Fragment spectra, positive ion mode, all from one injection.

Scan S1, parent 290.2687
40.9467:3 56.0494:9[C3H6N+] 58.0655:9[C3H8N+] 71.0858:31[C5H11+] 74.0601:28[C3H8NO+] 88.0745:13 100.1112:4[C6H14N+ loss of C10H22O3] 122.0812:29[C4H12NO3+ loss of C12H24] 133.0820:2 165.1130:2 219.1684:6 226.1546:3 231.1472:4 242.2464:81[C15H32NO+ loss of CH4O2] 243.1158:4 272.2567:1 290.2677:100[C16H36NO3+ (precursor)]
Tentatively N,N-bis(2-hydroxyethyl)dodecan-1-amine oxide, CCCCCCCCCCCC[N+]([O-])(CCO)CCO or a related isomer (C16H35NO3, [M+H]+). Class: Organonitrogen compounds. Eluted at 118.7 min.
Candidates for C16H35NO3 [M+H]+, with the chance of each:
- 0.30 N,N-bis(2-hydroxyethyl)dodecan-1-amine oxide, CCCCCCCCCCCC[N+]([O-])(CCO)CCO
- 0.70 none of these

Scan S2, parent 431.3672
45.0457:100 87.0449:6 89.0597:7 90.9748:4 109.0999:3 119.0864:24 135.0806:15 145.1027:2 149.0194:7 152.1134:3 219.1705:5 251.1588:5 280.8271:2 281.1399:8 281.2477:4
By mass alone: 119.0864 C9H11+, 89.0597 C4H9O2+, 87.0449 C4H7O2+. Formula: undetermined. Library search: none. Eluted at 119.5 min.

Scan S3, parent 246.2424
43.0541:40[C3H7+] 59.0486:11[C3H7O+ loss of C11H25NO] 83.0475:17 88.0754:13 106.0877:11 123.8381:2 124.0901:9 160.1112:2 228.2285:11 246.2412:100[C14H32NO2+ (precursor)]
Ion formula C14H32NO2+; adduct and structure open. This scan alone may not settle the call. Eluted at 118.3 min.

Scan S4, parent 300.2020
45.0344:100[C2H5O+] 46.0361:4 59.0615:6 73.0279:10[C3H5O2+] 89.0597:57[C4H9O2+] 95.0824:5 96.0502:1 107.0614:3 115.0529:6 133.0862:30[C6H13O3+ loss of C6H17NO4] 177.1091:11 194.1073:7 211.1812:2 242.1419:7 257.0988:3 272.2243:5 282.2781:6 283.1685:1
Likely Hexaethylene glycol, OCCOCCOCCOCCOCCOCCO (C12H26O7, [M+NH4]+). Eluted at 119.9 min.
Candidates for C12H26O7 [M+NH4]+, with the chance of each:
- 0.88 Hexaethylene glycol, OCCOCCOCCOCCOCCOCCO
- 0.12 none of these

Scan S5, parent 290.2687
43.0548:9[C3H7+] 44.0500:9[C2H6N+] 46.0643:8[C2H8N+] 56.0493:8[C3H6N+] 58.0650:24[C3H8N+] 64.9780:8 74.0592:5[C3H8NO+] 88.0733:8 104.0696:3[C4H10NO2+ loss of C12H26O] 118.0826:2 122.0820:8[C4H12NO3+ loss of C12H24] 153.0722:4 206.1432:2 207.1237:4 242.2469:64[C15H32NO+ loss of CH4O2] 245.2724:1 272.2472:7 290.2687:100[C16H36NO3+ (precursor)]
Tentatively N,N-bis(2-hydroxyethyl)dodecan-1-amine oxide, CCCCCCCCCCCC[N+]([O-])(CCO)CCO or a related isomer (C16H35NO3, [M+H]+). Class: Organonitrogen compounds. Eluted at 119.8 min.
Candidates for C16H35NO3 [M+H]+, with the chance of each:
- 0.64 N,N-bis(2-hydroxyethyl)dodecan-1-amine oxide, CCCCCCCCCCCC[N+]([O-])(CCO)CCO
- 0.36 none of these

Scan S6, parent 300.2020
45.0344:100[C2H5O+] 45.0683:3 64.9779:4 73.0654:2 89.0599:82[C4H9O2+] 91.0741:4 114.0498:8 115.0567:10 133.0588:5 133.0844:16 159.0790:1 177.1110:10 179.0984:2 210.1855:2 238.1759:8 284.1705:2
Likely Hexaethylene glycol, OCCOCCOCCOCCOCCOCCO (C12H26O7, [M+NH4]+). Eluted at 119.3 min.
Candidates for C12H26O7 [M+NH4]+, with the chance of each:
- 0.89 Hexaethylene glycol, OCCOCCOCCOCCOCCOCCO
- 0.11 none of these

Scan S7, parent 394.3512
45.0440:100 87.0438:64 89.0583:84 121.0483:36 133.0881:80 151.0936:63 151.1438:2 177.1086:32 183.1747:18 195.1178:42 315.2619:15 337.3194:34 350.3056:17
Ion formula C21H48NO5+; adduct and structure open. This scan alone may not settle the call. Eluted at 119.7 min.

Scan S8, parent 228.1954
43.0556:13 55.0538:16[C4H7+ loss of C9H19NO2] 57.0324:3 67.0536:32[C5H7+ loss of C8H19NO2] 69.0695:26[C5H9+ loss of C8H17NO2] 71.0868:22 79.0528:11 81.0691:23[C6H9+ loss of C7H17NO2] 83.0853:61[C6H11+ loss of C7H15NO2] 86.1018:3 91.0525:2 95.0868:100 109.0995:15 133.0984:6 151.1096:10 165.1253:6 175.1489:11[C13H19+ loss of 2 H2O + NH3] 183.1179:5
Ion formula C13H26NO2+; adduct and structure open. This scan alone may not settle the call. Eluted at 118.7 min.

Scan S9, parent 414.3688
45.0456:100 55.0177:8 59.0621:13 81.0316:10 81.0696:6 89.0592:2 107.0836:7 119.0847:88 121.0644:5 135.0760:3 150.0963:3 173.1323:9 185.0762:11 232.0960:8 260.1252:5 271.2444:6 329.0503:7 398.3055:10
By mass alone: 173.1323 C13H17+, 119.0847 C9H11+, 81.0696 C6H9+, 55.0177 C3H3O+. Ranked ion formulas (unconfirmed): C23H48N3O3+, score 0.38. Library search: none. Eluted at 118.8 min.

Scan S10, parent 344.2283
45.0340:78[C2H5O+] 45.0457:66 68.8954:4 72.0423:9 88.0769:21 89.0591:100[C4H9O2+] 100.1106:18 114.0716:11 131.0650:3 133.0861:55[C6H13O3+] 151.1449:3 183.0576:5 205.1157:7 238.1756:3 282.2565:3 283.1682:13 287.8900:7 300.2708:9
[M+NH4]+ of C14H30O8; best candidate, uncertain: heptaethylene glycol, OCCOCCOCCOCCOCCOCCOCCO. This scan alone may not settle the call. Eluted at 119.0 min.
Candidates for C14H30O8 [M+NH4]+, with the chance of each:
- 0.52 heptaethylene glycol, OCCOCCOCCOCCOCCOCCOCCO
- 0.48 none of these

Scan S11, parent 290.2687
43.0558:2 57.0697:13[C4H9+] 58.0637:6 60.0441:7[C2H6NO+] 71.0859:2 72.0802:3[C4H10N+] 80.9507:3 81.0689:5[C6H9+] 88.0741:2 100.1098:3 118.0870:16[C5H12NO2+ loss of C11H24O] 122.0805:25[C4H12NO3+ loss of C12H24] 124.0735:10 197.8011:2 216.9779:3 242.2460:61[C15H32NO+ loss of CH4O2] 272.2523:5 290.2680:100[C16H36NO3+ (precursor)]
Tentatively N,N-bis(2-hydroxyethyl)dodecan-1-amine oxide, CCCCCCCCCCCC[N+]([O-])(CCO)CCO or a related isomer (C16H35NO3, [M+H]+). Class: Organonitrogen compounds. Eluted at 119.3 min.
Candidates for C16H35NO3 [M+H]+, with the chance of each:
- 0.61 N,N-bis(2-hydroxyethyl)dodecan-1-amine oxide, CCCCCCCCCCCC[N+]([O-])(CCO)CCO
- 0.39 none of these

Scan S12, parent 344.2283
43.0156:3 45.0353:57 69.0688:10[C5H9+] 70.0654:9 89.0598:100[C4H9O2+] 111.0428:5 133.0834:26 159.0748:5 175.0896:6 177.1084:7 223.9678:3 227.2071:15 238.1737:11 271.1389:2 283.1636:4 308.2619:6 326.3134:10 327.2052:9
[M+NH4]+ of C14H30O8: heptaethylene glycol, OCCOCCOCCOCCOCCOCCOCCO. Class: Organooxygen compounds. This scan alone may not settle the call. Eluted at 119.7 min.
Candidates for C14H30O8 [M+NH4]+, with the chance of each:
- 0.91 heptaethylene glycol, OCCOCCOCCOCCOCCOCCOCCO
- 0.09 none of these

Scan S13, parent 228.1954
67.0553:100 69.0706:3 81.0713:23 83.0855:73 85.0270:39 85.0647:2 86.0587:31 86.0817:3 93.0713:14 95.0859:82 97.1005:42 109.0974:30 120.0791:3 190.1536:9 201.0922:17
Ion formula C13H26NO2+; adduct and structure open. This scan alone may not settle the call. Eluted at 119.3 min.

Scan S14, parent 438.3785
45.0333:27[C2H5O+] 57.0691:13[C4H9+] 58.0735:6 59.0600:19 89.0594:100 91.0724:2 117.9537:6 121.0866:2 133.0855:42 137.0980:8 151.0931:4 177.1078:5 178.1146:7 183.1744:10[C12H23O+] 195.1207:17 203.1359:14 239.1489:41[C10H23O6+ loss of C13H29N] 240.1494:2
Tentatively 2-[2-[2-[2-(2-tridecoxyethoxy)ethoxy]ethoxy]ethoxy]ethanol, CCCCCCCCCCCCCOCCOCCOCCOCCOCCO or a related isomer (C23H48O6, [M+NH4]+). Class: Organooxygen compounds. Eluted at 119.1 min.
Candidates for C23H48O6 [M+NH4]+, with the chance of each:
- 0.18 2-[2-[2-[2-(2-tridecoxyethoxy)ethoxy]ethoxy]ethoxy]ethanol, CCCCCCCCCCCCCOCCOCCOCCOCCOCCO
- 0.05 CCCCCCCCCCCC(C)OCCOCCOCCOCCOCCO (in silico)
- 0.77 none of these

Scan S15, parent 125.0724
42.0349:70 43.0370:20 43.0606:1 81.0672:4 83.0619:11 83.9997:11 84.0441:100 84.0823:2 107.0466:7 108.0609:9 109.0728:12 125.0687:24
Precursor loses C2H2O to 83.0619. By mass alone: 84.0441 C4H6NO+. Possible markers: 84.0441 (glutamate or glutamine fragment). Formula: undetermined. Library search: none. Eluted at 118.9 min.

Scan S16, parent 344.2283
45.0346:100 45.0440:59 58.0661:16 59.0596:7 71.0846:19[C5H11+] 89.0602:100[C4H9O2+] 90.0659:9 133.0857:88[C6H13O3+] 135.0482:6 177.1121:17[C8H17O4+ loss of C6H17NO4] 178.1200:11 195.1209:16 207.0591:9 227.2133:7 255.2003:7 257.1301:8 282.2527:11 327.2031:13[C14H31O8+ loss of NH3]
Likely heptaethylene glycol, OCCOCCOCCOCCOCCOCCOCCO (C14H30O8, [M+NH4]+). Class: Organooxygen compounds. This scan alone may not settle the call. Eluted at 118.4 min.
Candidates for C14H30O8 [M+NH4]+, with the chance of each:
- 0.84 heptaethylene glycol, OCCOCCOCCOCCOCCOCCOCCO
- 0.16 none of these

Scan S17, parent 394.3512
42.0336:31 45.0336:31[C2H5O+] 87.0392:5 89.0600:100 100.1105:9 101.0967:10[C6H13O+] 133.0841:24 134.0880:9 136.0731:23 152.1096:18 177.1106:32 195.1209:60 335.1856:17 335.2214:3
Ion formula C21H48NO5+; adduct and structure open. Class: Organooxygen compounds. This scan alone may not settle the call. Eluted at 118.9 min.

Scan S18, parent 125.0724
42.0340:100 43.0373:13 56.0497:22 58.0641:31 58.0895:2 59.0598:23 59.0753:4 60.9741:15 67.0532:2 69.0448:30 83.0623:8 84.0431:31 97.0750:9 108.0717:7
By mass alone: 69.0448 C3H5N2+, 56.0497 C3H6N+, 42.0340 C2H4N+. Formula: undetermined. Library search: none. Eluted at 118.4 min.

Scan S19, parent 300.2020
45.0339:78[C2H5O+] 45.0439:27 46.0369:10 46.0534:2 57.0705:6[C4H9+] 58.0642:13 89.0598:100[C4H9O2+] 93.0703:20[C7H9+] 95.0840:23 115.0535:7[C9H7+ loss of C3H23NO7] 133.0852:45[C6H13O3+ loss of C6H17NO4] 151.0967:6[C6H15O4+ loss of C6H15NO3] 164.8735:17 210.1818:3 239.1356:10 282.2593:2 283.1754:8[C12H27O7+ loss of NH3] 283.2563:2
Likely Hexaethylene glycol, OCCOCCOCCOCCOCCOCCO (C12H26O7, [M+NH4]+). Class: Organooxygen compounds. Eluted at 118.8 min.
Candidates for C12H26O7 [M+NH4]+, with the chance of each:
- 0.87 Hexaethylene glycol, OCCOCCOCCOCCOCCOCCO
- 0.13 none of these

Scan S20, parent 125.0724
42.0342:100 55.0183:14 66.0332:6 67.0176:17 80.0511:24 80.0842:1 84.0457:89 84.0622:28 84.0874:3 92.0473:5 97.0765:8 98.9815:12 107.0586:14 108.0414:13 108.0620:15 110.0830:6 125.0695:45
Precursor loses CH3NO to 80.0511. By mass alone: 97.0765 C5H9N2+, 55.0183 C3H3O+, 42.0342 C2H4N+. Formula: undetermined. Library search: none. Eluted at 119.0 min.

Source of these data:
Species: Homo sapiens
Mass spectrometer: 6545 Q-TOF LC/MS
Sample metadata: dose: 8 uL injection
Title: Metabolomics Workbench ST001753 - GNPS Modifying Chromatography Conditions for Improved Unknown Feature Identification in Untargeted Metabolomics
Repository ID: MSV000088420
